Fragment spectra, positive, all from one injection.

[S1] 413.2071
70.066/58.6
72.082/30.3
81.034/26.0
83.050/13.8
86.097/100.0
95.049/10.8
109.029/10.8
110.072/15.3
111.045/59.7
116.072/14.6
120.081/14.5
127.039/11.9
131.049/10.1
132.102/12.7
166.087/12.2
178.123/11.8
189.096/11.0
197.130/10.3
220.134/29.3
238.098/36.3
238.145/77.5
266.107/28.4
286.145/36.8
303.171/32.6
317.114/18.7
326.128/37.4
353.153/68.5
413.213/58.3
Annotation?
Tentative composition C23H29N2O5+. Eluted at 546 s.
Peaks:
- 70.066 = C4H8N+
- 72.082 = C4H10N+
- 81.034 = C5H5O+
- 83.050 = C5H7O+
- 86.097 = C5H12N+
- 95.049 = C6H7O+
- 109.029 = C6H5O2+
- 111.045 = C6H7O2+
- 116.072 = C5H10NO2+
- 120.081 = C8H10N+
- 127.039 = C6H7O3+
- 131.049 = C9H7O+
- 132.102 = C6H14NO2+
- 166.087 = C9H12NO2+
- 178.123 = C11H16NO+
- 197.130 = C10H17N2O2+
- 220.134 = C13H18NO2+ (loss of C10H11NO3)
- 238.145 = C13H20NO3+ (loss of C10H9NO2)
- 266.107 = C16H14N2O2+•
- 286.145 = C17H20NO3+ (loss of C6H9NO2)
- 303.171 = C17H23N2O3+ (loss of C6H6O2)
- 326.128 = C18H18N2O4+•
- 413.213 = C23H29N2O5+ (precursor)

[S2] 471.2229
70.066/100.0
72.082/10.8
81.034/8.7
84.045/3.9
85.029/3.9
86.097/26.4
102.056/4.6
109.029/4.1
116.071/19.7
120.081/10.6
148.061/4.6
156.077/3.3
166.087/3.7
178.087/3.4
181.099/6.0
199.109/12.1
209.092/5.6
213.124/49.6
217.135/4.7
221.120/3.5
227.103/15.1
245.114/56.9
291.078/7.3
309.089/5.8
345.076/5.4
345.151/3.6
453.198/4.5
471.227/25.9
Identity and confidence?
Tentative composition C24H31N4O6+. Eluted at 545 s.
Peaks:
- 70.066 = C4H8N+
- 72.082 = C4H10N+
- 81.034 = C5H5O+
- 86.097 = C5H12N+
- 102.056 = C4H8NO2+
- 109.029 = C6H5O2+
- 116.071 = C5H10NO2+
- 120.081 = C8H10N+
- 148.061 = C5H10NO4+
- 199.109 = C9H15N2O3+
- 209.092 = C10H13N2O3+
- 213.124 = C10H17N2O3+
- 217.135 = C13H17N2O+
- 227.103 = C10H15N2O4+
- 245.114 = C10H17N2O5+
- 309.089 = C17H13N2O4+ (loss of C7H18N2O2)
- 471.227 = C24H31N4O6+ (precursor)
Structure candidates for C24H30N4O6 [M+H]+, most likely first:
- O=C1CCC(C(=O)NC(Cc2ccccc2)C(=O)N2CCCC2C(=O)N2CCCC2C(=O)O)N1 (in silico) (0.13)
- none of these (0.87)

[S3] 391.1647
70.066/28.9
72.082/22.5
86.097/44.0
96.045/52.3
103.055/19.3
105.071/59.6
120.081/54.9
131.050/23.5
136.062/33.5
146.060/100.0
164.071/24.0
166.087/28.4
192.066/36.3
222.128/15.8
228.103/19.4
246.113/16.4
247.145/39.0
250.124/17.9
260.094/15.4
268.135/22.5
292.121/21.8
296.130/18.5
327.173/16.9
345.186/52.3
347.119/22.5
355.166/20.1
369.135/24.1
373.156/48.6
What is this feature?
Ranked ion formulas (unconfirmed): C18H24ClN6O2+, score 0.09. Neutral losses: H2O to 373.156. Fragments with one fitting formula: 166.087 C9H12NO2+, 136.062 C5H6N5+, 120.081 C8H10N+, 105.071 C8H9+, 103.055 C8H7+, 96.045 C5H6NO+, 86.097 C5H12N+, 72.082 C4H10N+, 70.066 C4H8N+. Eluted at 545 s.

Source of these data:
Source given for the study: cereal vinegar sediment (food)
MS platform: Q Exactive HF-X
This injection: material: cereal vinegar sediment; extract: 80% methanol; method: positive mode, HSS T3, Q Exactive HF-X
Project: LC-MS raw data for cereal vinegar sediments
